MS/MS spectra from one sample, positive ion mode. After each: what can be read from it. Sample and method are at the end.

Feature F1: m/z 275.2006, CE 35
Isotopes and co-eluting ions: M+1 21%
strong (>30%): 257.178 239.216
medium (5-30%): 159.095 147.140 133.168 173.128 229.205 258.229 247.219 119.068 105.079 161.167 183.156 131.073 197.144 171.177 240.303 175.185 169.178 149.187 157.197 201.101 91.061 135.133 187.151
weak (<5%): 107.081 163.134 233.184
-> The ion is C18H27O2+. Another ion of the same compound would help confirm this. Much of the strong signal is not assigned to this ion. Retention 30.1 min.

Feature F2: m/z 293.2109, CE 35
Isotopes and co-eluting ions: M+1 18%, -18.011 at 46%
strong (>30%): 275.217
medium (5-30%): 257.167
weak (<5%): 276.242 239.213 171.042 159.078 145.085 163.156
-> The ion is C18H29O3+. This scan alone may not settle the call. Much of the strong signal is not assigned to this ion. Retention 30.1 min.

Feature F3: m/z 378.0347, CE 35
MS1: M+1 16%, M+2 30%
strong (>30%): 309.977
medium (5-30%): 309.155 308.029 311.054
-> Likely inorganic or metal-containing ion. This scan alone may not settle the call. Retention 30.1 min.

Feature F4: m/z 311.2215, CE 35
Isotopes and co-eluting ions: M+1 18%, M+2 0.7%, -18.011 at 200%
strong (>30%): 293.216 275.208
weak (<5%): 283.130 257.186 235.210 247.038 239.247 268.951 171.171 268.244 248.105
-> Tentative composition C18H31O4+. Another ion of the same compound would help confirm this. Much of the strong signal is not assigned to this ion. Retention 30.1 min.

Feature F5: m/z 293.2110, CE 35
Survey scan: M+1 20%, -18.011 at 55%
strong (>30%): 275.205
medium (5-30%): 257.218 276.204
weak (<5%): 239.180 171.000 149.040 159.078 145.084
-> The ion is C18H29O3+. This scan alone may not settle the call. Much of the strong signal is not assigned to this ion. Retention 30.2 min.

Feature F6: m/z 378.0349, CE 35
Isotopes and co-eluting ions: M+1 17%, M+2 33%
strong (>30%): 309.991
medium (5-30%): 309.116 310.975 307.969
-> Likely inorganic or metal-containing ion. This scan alone may not settle the call. Retention 30.2 min.

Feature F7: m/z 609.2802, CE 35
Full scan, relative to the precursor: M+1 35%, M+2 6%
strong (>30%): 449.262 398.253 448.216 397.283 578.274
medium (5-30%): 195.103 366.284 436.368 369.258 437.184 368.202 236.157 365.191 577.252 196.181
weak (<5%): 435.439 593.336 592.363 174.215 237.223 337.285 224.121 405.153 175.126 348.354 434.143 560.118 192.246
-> Tentative composition C33H41N2O9+. This scan alone may not settle the call. Retention 30.3 min.

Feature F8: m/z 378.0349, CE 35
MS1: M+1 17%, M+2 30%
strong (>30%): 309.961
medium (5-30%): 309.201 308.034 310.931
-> Likely inorganic or metal-containing ion. This scan alone may not settle the call. Retention 30.3 min.

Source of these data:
Listed for the study as a whole: Jatropha curcas, blank sample
Mass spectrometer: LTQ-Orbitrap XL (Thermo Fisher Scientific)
This injection: dev stage: stage 2; isolate: KDRI2022_SE15_JC0002; organism: Jatropha curcas; tissue: fruit
Project: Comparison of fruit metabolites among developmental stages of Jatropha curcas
